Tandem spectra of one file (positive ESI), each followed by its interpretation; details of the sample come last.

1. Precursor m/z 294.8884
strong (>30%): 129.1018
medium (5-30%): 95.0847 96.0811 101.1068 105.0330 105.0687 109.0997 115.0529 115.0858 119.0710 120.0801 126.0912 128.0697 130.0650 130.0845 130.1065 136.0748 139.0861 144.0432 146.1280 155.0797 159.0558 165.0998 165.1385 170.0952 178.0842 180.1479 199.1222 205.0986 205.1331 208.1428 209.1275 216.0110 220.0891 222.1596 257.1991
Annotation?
No confident match or formula. Retention 6.5 min.

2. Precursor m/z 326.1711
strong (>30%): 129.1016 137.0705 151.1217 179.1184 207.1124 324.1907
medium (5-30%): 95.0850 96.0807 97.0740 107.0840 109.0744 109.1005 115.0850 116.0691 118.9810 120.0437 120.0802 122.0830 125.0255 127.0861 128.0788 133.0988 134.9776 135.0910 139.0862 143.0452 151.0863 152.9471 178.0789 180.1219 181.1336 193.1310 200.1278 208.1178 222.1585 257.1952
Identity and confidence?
Fragments with one fitting formula: 116.0691 C5H10NO2+, 115.0850 C5H11N2O+. Retention 6.5 min.

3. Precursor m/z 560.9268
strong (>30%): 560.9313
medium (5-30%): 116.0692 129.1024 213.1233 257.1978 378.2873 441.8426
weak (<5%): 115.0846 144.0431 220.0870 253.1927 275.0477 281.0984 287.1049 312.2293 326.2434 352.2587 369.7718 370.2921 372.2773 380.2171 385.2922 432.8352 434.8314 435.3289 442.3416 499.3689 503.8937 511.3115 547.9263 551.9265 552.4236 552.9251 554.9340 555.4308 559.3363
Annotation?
Fragments with one fitting formula: 116.0692 C5H10NO2+, 115.0846 C5H11N2O+. Retention 6.5 min.

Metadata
Sample origin: Photorhabdus or Xenorhabdus
Mass spectrometer: impact
Preparation in this study: Bacterial cultures grown in two media, extracted with methanol, analysed by LC-MS/MS on a Bruker impact qTOF.
Extract: methanol
Material: bacterial culture extract
Method: Bruker impact qTOF LC-MS/MS
Dataset: PhotoXeno Thai screen
Keywords: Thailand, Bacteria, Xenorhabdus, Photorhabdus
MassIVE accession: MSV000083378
